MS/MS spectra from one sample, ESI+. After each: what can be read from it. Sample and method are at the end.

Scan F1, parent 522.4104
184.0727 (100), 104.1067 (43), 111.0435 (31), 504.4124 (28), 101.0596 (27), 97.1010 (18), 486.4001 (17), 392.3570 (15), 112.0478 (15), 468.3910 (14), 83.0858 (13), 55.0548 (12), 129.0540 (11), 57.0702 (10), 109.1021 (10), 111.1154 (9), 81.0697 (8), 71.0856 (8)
Small ions: 129.0540 C6H9O3+, 111.0435 C6H7O2+, 104.1067 C5H14NO+, 101.0596 C5H9O2+, 97.1010 C7H13+, 83.0858 C6H11+, 81.0697 C6H9+, 71.0856 C5H11+, 57.0702 C4H9+, 55.0548 C4H7+. Commonly read as 104.1067 (choline), though other structures fit.

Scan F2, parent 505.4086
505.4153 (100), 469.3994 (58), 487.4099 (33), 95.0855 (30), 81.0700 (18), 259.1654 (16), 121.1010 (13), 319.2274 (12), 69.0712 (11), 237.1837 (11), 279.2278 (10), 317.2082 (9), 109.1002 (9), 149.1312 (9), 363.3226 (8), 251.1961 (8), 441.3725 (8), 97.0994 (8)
Small ions: 121.1010 C9H13+, 95.0855 C7H11+, 81.0700 C6H9+.

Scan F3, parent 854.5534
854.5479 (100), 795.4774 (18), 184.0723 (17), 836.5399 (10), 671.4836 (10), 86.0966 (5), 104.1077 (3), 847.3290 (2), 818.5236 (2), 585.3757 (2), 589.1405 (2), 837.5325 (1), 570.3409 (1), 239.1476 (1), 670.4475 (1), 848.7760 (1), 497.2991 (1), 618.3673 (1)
Precursor loses H2O to 836.5399, C3H9N to 795.4774. Small ions: 86.0966 C5H12N+.

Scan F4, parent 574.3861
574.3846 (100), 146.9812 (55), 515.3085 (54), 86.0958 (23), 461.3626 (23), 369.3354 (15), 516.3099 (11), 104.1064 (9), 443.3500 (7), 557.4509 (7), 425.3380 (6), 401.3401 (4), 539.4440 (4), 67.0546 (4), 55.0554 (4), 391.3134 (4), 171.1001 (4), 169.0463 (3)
Best ion formula, uncertain: C30H57NO7P+.

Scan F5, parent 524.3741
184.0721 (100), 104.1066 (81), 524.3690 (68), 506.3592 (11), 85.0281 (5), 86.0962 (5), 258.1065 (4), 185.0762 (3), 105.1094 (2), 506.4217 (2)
Small ions: 104.1066 C5H14NO+, 86.0962 C5H12N+, 85.0281 C4H5O2+. Commonly read as 104.1066 (choline), though other structures fit.

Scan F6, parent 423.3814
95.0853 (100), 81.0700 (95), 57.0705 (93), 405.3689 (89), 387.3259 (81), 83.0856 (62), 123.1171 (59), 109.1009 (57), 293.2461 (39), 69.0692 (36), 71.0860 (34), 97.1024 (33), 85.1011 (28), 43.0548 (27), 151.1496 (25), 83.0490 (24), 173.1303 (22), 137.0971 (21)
Small ions: 123.1171 C9H15+, 109.1009 C8H13+, 95.0853 C7H11+, 85.1011 C6H13+, 83.0856 C6H11+, 83.0490 C5H7O+, 81.0700 C6H9+, 71.0860 C5H11+, 69.0692 C5H9+.

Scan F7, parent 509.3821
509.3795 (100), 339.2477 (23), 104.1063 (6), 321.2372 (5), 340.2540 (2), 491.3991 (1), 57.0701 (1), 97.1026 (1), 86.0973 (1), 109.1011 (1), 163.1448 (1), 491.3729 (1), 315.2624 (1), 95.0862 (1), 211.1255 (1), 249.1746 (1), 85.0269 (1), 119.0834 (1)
Small ions: 104.1063 C5H14NO+, 57.0701 C4H9+. Commonly read as 104.1063 (choline), though other structures fit.

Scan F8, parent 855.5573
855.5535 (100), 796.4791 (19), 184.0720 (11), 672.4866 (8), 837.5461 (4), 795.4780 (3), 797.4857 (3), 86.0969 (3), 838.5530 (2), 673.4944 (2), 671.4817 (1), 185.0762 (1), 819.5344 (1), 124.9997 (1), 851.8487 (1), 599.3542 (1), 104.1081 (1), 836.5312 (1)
Precursor loses H2O to 837.5461. Small ions: 86.0969 C5H12N+.

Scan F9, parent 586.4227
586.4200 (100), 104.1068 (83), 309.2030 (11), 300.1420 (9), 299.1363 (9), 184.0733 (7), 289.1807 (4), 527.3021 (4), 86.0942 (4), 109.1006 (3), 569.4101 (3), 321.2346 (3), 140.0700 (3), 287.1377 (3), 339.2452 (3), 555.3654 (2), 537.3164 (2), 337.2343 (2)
Tentatively the lipid LPC O-24:4 (C32H60NO6P, [M+H]+).
Peak formulas, by exact mass: 104.1068 C5H14NO+; 109.1006 C8H13+; 184.0733 C5H15NO4P+; 586.4200 precursor

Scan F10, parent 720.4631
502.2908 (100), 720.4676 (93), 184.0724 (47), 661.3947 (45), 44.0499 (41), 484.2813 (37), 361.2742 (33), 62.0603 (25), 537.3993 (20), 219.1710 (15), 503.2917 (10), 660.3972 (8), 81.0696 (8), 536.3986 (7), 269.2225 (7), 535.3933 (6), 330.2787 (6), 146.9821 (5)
Small ions: 81.0696 C6H9+, 62.0603 C2H8NO+, 44.0499 C2H6N+.

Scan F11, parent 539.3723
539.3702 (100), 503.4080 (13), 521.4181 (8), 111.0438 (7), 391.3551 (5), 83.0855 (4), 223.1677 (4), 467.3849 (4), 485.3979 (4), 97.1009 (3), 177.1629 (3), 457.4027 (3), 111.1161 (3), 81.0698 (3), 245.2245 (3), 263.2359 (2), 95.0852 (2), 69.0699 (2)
Small ions: 111.1161 C8H15+, 111.0438 C6H7O2+, 97.1009 C7H13+, 95.0852 C7H11+, 83.0855 C6H11+, 81.0698 C6H9+, 69.0699 C5H9+.

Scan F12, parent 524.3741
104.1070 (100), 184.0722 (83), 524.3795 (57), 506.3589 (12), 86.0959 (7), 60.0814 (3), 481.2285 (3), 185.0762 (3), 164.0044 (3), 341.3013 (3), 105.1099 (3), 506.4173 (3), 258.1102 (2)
Small ions: 104.1070 C5H14NO+, 86.0959 C5H12N+. Commonly read as 104.1070 (choline), though other structures fit.

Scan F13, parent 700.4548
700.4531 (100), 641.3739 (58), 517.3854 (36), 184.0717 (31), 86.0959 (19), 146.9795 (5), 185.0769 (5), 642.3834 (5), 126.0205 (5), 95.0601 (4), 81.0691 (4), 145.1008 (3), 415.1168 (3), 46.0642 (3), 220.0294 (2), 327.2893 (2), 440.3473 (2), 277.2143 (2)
Best ion formula, uncertain: C35H68NNaO9P+. Likely class: Glycerophospholipids.
Peak formulas, by exact mass: 46.0642 C2H8N+; 81.0691 C6H9+; 86.0959 C5H12N+; 145.1008 C11H13+; 184.0717 C9H12O4+•; 327.2893 C20H39O3+; 700.4531 precursor

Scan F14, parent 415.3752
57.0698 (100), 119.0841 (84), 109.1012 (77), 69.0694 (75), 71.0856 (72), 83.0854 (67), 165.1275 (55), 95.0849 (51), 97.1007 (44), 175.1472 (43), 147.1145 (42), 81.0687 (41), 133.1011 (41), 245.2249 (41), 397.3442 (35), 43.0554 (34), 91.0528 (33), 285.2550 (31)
Small ions: 165.1275 C11H17O+, 133.1011 C10H13+, 109.1012 C8H13+, 97.1007 C7H13+, 95.0849 C7H11+, 83.0854 C6H11+, 71.0856 C5H11+, 69.0694 C5H9+, 57.0698 C4H9+.

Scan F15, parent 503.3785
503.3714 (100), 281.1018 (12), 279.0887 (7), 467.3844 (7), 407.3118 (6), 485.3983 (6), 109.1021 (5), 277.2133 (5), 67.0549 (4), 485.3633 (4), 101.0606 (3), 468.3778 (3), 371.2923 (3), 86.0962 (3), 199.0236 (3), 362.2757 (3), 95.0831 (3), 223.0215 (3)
Small ions: 86.0962 C5H12N+. Commonly read as 86.0962 (leucine or isoleucine immonium), though other structures fit.

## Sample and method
Organism: Homo sapiens
Mass spectrometer: 6545 Q-TOF LC/MS
Study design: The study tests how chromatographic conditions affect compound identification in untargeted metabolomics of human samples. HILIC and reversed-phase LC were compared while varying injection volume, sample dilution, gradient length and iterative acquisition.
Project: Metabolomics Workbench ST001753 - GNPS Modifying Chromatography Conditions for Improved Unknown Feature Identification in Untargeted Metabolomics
Tags: GNPS
